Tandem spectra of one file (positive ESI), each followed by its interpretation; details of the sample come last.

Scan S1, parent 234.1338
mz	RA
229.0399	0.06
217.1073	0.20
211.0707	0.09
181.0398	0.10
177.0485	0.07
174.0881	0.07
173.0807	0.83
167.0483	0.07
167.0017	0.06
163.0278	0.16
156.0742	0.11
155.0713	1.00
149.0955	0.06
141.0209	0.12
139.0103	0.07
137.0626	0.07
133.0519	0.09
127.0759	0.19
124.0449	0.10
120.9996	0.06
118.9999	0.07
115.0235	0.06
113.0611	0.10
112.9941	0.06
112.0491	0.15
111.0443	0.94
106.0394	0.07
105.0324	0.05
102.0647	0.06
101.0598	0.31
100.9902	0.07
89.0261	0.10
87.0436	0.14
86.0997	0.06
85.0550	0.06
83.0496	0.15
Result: Tentatively Lactone G (AA-DEG), O=C1CCCCC(=O)OCCOCCO1 (C10H16O5, [M+NH4]+). Eluted at 3.2 min.
Assigned peaks: m/z 83.0496 C5H7O+; m/z 87.0436 C4H7O2+; m/z 101.0598 C5H9O2+; m/z 105.0324 C7H5O+; m/z 111.0443 C6H7O2+; m/z 113.0611 C6H9O2+; m/z 127.0759 C7H11O2+; m/z 155.0713 C8H11O3+ (C2H9NO2 lost); m/z 173.0807 C8H13O4+ (C2H7NO lost); m/z 217.1073 C10H17O5+ (NH3 lost)
Ranked candidates for C10H16O5 [M+NH4]+: Lactone G (AA-DEG), O=C1CCCCC(=O)OCCOCCO1 (0.65); 6-O-ethenyl 1-O-(2-hydroxyethyl) hexanedioate, C=COC(=O)CCCCC(=O)OCCO (0.07); 6-(2-ethenoxyethoxy)-6-oxohexanoic acid, C=COCCOC(=O)CCCCC(=O)O (0.04); 8-(2-hydroxyethoxy)-1,4-dioxaspiro[4.5]decan-6-one, O=C1CC(OCCO)CCC12OCCO2 (0.03); something else (0.21)

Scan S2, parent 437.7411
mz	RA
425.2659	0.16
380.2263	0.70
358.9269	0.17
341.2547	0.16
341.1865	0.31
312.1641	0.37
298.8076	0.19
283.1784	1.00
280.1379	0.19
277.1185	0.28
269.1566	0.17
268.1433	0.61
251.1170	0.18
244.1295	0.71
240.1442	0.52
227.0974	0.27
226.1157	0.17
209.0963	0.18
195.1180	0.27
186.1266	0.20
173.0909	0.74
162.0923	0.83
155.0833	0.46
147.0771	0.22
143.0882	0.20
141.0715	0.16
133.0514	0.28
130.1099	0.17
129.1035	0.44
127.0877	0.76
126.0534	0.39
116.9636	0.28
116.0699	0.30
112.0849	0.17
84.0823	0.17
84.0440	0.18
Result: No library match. No formula scored well. Small ions: 116.0699 C5H10NO2+, 84.0823 C5H10N+. Commonly read as 84.0823 (lysine or pipecolate immonium), though other structures fit. Eluted at 0.6 min.

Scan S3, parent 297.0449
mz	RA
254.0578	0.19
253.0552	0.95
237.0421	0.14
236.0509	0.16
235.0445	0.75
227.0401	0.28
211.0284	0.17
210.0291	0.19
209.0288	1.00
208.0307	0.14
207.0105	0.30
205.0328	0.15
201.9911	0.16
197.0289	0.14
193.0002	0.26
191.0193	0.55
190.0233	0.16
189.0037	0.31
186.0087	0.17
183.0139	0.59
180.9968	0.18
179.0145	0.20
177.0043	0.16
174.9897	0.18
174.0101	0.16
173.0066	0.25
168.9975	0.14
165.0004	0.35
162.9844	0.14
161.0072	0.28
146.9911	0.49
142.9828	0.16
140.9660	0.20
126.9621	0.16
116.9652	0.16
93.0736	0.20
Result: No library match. Candidate ion formulas, none certain: C10H17O6S2+ (89% of fragment height). Precursor loses CO2 to 253.0552. Eluted at 2.6 min.

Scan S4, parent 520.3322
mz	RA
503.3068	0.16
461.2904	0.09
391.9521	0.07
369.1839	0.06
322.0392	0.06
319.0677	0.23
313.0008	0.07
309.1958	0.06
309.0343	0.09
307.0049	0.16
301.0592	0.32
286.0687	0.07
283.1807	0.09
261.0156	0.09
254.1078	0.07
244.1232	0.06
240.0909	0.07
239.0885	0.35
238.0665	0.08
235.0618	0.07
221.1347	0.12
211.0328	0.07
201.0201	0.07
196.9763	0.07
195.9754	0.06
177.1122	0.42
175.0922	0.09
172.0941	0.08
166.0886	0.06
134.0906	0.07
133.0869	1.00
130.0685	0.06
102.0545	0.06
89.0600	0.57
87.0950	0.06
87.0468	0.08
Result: Likely undecaethylene glycol, OCCOCCOCCOCCOCCOCCOCCOCCOCCOCCOCCO (C22H46O12, [M+NH4]+). Eluted at 3.2 min.
Assigned peaks: m/z 89.0600 C4H9O2+ (piece *CCOCCO); m/z 133.0869 C6H13O3+ (piece *CCOCCOCCO); m/z 177.1122 C8H17O4+ (piece *CCOCCOCCOCCO); m/z 221.1347 C17H17+; m/z 235.0618 C12H11O5+; m/z 503.3068 C22H47O12+ (NH3 lost)
Ranked candidates for C22H46O12 [M+NH4]+: undecaethylene glycol, OCCOCCOCCOCCOCCOCCOCCOCCOCCOCCOCCO (0.82); CCOC(O)COCCOCCOCCOCCOCCOCCOCCOCCOCCO (0.13); something else (0.05)

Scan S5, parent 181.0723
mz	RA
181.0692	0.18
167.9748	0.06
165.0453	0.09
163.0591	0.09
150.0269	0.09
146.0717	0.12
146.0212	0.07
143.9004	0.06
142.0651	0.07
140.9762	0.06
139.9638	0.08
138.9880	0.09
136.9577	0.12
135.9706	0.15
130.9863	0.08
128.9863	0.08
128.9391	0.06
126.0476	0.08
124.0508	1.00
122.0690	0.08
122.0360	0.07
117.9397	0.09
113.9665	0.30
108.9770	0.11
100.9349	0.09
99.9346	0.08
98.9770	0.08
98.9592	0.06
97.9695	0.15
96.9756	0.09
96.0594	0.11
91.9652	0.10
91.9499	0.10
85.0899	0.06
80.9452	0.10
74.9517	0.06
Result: Tentatively Theophylline, Cn1c(=O)c2[nH]cnc2n(C)c1=O (C7H8N4O2, [M+H]+). Much of the strong signal is not assigned to this ion. Eluted at 1.0 min.

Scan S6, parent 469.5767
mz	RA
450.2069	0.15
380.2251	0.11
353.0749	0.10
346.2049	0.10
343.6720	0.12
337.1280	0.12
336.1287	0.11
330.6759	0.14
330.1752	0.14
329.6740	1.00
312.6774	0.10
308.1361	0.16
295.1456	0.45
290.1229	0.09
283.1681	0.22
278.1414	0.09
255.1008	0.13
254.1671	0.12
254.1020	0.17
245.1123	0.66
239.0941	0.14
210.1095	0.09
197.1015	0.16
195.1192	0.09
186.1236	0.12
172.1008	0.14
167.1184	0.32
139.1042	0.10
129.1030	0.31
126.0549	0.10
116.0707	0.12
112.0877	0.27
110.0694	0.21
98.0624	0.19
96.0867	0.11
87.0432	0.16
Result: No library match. No formula scored well. Small ions: 116.0707 C5H10NO2+, 87.0432 C4H7O2+. Eluted at 2.3 min.

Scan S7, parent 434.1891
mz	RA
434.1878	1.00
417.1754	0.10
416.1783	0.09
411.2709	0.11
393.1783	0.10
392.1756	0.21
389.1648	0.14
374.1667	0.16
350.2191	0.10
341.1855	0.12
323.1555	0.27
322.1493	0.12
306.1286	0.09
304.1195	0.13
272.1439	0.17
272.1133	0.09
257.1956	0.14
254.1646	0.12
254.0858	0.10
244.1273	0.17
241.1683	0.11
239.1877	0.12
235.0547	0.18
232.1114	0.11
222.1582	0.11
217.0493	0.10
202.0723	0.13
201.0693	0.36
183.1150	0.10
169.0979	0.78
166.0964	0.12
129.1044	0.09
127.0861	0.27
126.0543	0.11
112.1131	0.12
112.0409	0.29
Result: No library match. Candidate ion formulas, none certain: C25H28N3O2S+ (96% of fragment height). Precursor loses H2O to 416.1783, C2H4O2 to 374.1667. Small ions: 112.1131 C7H14N+, 112.0409 C5H6NO2+. Eluted at 0.5 min.

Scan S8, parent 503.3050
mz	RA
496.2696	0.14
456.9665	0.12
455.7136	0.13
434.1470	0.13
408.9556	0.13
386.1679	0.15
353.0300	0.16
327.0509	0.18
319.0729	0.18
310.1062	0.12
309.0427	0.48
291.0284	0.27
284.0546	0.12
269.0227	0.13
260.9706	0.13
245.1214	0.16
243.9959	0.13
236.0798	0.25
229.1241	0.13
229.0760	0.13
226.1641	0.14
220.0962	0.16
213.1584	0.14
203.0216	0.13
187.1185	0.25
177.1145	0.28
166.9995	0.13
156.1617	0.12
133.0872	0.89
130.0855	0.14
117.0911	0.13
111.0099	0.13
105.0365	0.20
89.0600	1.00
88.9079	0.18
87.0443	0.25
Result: Ion formula C22H47O12+; adduct and structure open. Another ion of the same compound would help confirm this. Much of the strong signal is not assigned to this ion. Eluted at 3.2 min.

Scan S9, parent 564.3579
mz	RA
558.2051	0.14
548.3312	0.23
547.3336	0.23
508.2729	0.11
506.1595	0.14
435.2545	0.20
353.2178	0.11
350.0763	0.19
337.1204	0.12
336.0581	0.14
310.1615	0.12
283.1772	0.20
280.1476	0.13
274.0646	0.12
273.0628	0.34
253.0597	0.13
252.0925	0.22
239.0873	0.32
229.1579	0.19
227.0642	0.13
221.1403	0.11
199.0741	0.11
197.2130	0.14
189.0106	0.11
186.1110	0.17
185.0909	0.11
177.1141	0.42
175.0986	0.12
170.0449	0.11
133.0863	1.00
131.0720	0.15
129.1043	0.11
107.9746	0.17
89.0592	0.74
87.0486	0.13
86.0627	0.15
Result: Tentative composition C24H54NO13+. Eluted at 3.3 min.
Assigned peaks: m/z 89.0592 C4H9O2+; m/z 131.0720 C6H11O3+; m/z 133.0863 C6H13O3+; m/z 170.0449 C7H8NO4+; m/z 175.0986 C8H15O4+; m/z 177.1141 C8H17O4+; m/z 186.1110 C9H16NO3+; m/z 199.0741 C13H11O2+; m/z 221.1403 C10H21O5+; m/z 229.1579 C16H21O+; m/z 273.0628 C11H13O8+; m/z 283.1772 C12H27O7+; m/z 435.2545 C21H39O9+; m/z 547.3336 C24H51O13+ (NH3 lost); m/z 548.3312 C23H50NO13+ (CH4 lost)

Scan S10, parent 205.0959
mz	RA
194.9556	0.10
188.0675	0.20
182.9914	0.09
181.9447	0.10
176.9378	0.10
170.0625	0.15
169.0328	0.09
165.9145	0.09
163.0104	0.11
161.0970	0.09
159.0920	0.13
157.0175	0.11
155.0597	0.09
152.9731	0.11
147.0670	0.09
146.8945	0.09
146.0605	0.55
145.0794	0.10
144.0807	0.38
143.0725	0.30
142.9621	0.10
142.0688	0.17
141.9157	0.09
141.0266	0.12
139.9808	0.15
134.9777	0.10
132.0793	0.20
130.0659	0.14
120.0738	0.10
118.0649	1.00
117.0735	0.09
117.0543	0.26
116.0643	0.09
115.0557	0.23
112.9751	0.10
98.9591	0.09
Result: Tentatively Tryptophan, NC(Cc1c[nH]c2ccccc12)C(=O)O (C11H12N2O2, [M+H]+). Likely class: Indoles and derivatives. Eluted at 0.9 min.
Assigned peaks: m/z 115.0557 C9H7+ (C2H6N2O2 lost); m/z 118.0649 C8H8N+ (C3H5NO2 lost); m/z 130.0659 C9H8N+ (C2H5NO2 lost); m/z 132.0793 C9H10N+ (C2H3NO2 lost); m/z 144.0807 C10H10N+ (CH3NO2 lost); m/z 146.0605 C9H8NO+ (C2H5NO lost); m/z 155.0597 C10H7N2+ (CH6O2 lost); m/z 159.0920 C10H11N2+ (CH2O2 lost)
Ranked candidates for C11H12N2O2 [M+H]+: Tryptophan, NC(Cc1c[nH]c2ccccc12)C(=O)O (0.66); something else (0.34)

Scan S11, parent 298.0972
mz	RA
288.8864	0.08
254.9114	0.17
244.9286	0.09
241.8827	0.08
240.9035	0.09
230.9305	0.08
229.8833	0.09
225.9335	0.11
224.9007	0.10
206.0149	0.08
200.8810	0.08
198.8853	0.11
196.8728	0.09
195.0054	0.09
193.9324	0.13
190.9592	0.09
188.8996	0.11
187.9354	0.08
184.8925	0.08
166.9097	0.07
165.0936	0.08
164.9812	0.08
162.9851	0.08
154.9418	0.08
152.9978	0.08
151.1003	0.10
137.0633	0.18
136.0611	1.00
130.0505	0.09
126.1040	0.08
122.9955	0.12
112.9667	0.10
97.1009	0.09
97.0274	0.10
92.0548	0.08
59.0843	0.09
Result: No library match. No formula scored well. Small ions: 97.1009 C7H13+, 59.0843 C4H11+. Eluted at 1.1 min.

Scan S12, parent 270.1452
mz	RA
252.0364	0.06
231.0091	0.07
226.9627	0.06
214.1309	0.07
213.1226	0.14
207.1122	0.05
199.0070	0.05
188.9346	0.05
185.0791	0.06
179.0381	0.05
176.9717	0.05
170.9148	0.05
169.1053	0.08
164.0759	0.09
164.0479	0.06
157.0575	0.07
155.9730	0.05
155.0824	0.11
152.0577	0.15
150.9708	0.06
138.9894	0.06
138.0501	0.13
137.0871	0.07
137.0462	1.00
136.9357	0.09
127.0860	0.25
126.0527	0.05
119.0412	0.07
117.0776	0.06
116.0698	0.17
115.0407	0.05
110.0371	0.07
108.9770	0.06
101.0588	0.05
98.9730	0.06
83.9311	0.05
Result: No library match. Candidate ion formulas, none certain: C12H20N3O4+ (64% of fragment height). Small ions: 116.0698 C5H10NO2+. Eluted at 0.4 min.

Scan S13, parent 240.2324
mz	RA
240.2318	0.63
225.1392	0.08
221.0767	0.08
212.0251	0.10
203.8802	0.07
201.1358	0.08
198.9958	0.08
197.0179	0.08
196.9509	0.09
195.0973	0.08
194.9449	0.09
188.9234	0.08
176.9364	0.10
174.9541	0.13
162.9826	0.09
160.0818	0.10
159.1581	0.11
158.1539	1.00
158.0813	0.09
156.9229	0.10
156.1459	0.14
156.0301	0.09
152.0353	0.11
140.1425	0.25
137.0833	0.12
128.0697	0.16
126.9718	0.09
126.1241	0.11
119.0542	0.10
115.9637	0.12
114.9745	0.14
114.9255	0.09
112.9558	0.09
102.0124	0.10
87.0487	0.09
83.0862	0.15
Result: Tentative composition C15H30NO+. Eluted at 3.0 min.

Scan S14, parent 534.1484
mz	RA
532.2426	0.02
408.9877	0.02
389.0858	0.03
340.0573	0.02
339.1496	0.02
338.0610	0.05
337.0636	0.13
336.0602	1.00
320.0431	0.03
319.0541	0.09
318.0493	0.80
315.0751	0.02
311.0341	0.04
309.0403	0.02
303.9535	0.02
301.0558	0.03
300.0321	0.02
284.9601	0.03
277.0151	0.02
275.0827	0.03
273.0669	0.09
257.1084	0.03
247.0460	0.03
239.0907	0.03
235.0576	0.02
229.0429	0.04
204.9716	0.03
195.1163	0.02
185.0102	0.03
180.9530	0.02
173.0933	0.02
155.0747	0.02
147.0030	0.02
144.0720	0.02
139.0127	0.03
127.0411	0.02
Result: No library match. Candidate ion formulas, none certain: C21H28NO15+ (97% of fragment height). Eluted at 3.3 min.

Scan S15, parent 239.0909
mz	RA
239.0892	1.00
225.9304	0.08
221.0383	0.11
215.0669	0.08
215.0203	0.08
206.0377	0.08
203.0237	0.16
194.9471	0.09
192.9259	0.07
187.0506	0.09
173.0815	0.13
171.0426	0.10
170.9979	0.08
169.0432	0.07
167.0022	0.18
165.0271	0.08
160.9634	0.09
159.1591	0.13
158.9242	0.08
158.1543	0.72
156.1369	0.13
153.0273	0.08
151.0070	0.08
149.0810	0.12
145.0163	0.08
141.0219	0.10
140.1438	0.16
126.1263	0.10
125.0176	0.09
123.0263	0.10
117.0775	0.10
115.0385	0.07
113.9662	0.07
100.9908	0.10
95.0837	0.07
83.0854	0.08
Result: Tentative composition C10H16NaO5+. Another ion of the same compound would help confirm this. Much of the strong signal is not assigned to this ion. Eluted at 3.1 min.

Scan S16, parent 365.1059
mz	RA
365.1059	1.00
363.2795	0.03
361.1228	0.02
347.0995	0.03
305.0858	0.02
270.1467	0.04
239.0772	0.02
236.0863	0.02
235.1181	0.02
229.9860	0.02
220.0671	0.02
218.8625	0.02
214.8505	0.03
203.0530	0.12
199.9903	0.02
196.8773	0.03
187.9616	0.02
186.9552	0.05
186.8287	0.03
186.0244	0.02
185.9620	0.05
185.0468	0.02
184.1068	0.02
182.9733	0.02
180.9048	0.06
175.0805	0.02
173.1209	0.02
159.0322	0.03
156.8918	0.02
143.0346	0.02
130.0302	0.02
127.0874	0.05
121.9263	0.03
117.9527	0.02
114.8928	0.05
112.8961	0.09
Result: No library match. No formula scored well. Precursor loses C2H4O2 to 305.0858, C6H10O5 to 203.0530. Eluted at 0.3 min.

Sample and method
MS platform: maXis
Sample: method: C18 reversed phase, positive mode, LC-MS/MS, maXis Impact; run type: blank
Dataset: Swab background analysis of catchall buccal swabs
